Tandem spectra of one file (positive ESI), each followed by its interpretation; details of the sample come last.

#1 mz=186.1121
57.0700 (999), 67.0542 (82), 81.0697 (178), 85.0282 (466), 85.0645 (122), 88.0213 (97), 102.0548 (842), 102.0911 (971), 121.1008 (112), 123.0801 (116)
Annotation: Mass differences fit C5H7NO3 to 57.0700. Ion C9H16NO3+, likely [M+H]+ of C9H15NO3; structure open. Confidence 0.83. Eluted at 4.2 min.
Structure candidates for C9H15NO3 [M+H]+, most likely first: CC(=O)CC(=O)NC(=O)CC(C)C (in silico) (0.07) | 2-methyl-N-(3-oxobutanoyl)butanamide, CCC(C)C(=O)NC(=O)CC(C)=O (0.06) | N-(3-oxobutanoyl)pentanamide, CCCCC(=O)NC(=O)CC(C)=O (0.04) | other (0.83)

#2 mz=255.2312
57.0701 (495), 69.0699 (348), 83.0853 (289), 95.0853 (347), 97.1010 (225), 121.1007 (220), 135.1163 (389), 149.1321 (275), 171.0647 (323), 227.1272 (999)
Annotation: The ion is C16H31O2+. Confidence 1.00. Eluted at 4.2 min.

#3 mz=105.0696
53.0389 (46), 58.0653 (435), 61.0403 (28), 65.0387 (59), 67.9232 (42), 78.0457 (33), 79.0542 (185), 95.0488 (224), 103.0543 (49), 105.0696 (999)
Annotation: The ion is C8H9+. Eluted at 4.2 min.

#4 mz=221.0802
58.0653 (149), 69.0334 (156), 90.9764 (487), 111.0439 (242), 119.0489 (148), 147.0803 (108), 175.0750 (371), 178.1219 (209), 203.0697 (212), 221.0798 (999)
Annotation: Mass differences fit H2O to 203.0697, CH2O2 to 175.0750, C2H2O3 to 147.0803. The ion is C12H13O4+. Confidence 1.00. Eluted at 4.2 min.

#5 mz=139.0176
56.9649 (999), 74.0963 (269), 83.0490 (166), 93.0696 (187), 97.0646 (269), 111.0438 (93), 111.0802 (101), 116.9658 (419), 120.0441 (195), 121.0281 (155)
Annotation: Likely calcium adduct ion: CaC4H7N2O+. This scan alone may not settle the call. Confidence 0.77. Eluted at 4.2 min.

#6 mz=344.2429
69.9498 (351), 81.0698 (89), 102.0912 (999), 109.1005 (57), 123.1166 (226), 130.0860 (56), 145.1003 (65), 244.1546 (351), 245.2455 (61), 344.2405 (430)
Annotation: Ion C18H34NO5+, likely [M+H]+ of C18H33NO5; structure open. Likely class: Fatty Acyls. This scan alone may not settle the call. Confidence 0.91. Eluted at 4.2 min.
Structure candidates for C18H33NO5 [M+H]+, most likely first: CCCOC(=O)CCC(=O)OC1CC(C)(C)N(CCO)C(C)(C)C1 (in silico) (0.06) | CC(C)OC(=O)CCC(=O)OC1CC(C)(C)N(CCO)C(C)(C)C1 (in silico) (0.04) | other (0.90)

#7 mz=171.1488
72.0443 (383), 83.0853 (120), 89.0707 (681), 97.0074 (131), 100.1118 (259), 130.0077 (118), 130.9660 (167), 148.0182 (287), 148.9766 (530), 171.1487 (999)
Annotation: Ion C9H19N2O+, likely [M+H]+ of C9H18N2O; structure open. Confidence 0.86. Eluted at 4.2 min.

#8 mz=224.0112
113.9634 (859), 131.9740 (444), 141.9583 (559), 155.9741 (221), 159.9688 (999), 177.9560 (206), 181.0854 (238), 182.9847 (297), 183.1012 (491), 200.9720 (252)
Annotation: Likely iron adduct ion: FeC7H10N3O2+. Confidence 0.90. Eluted at 4.3 min.

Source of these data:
Acquired on: Q Exactive
Method: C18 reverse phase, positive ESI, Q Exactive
Run type: blank
Title: Chemical and Genetic Fungal Diversity
Keywords: LCMS, ALTERNARIA
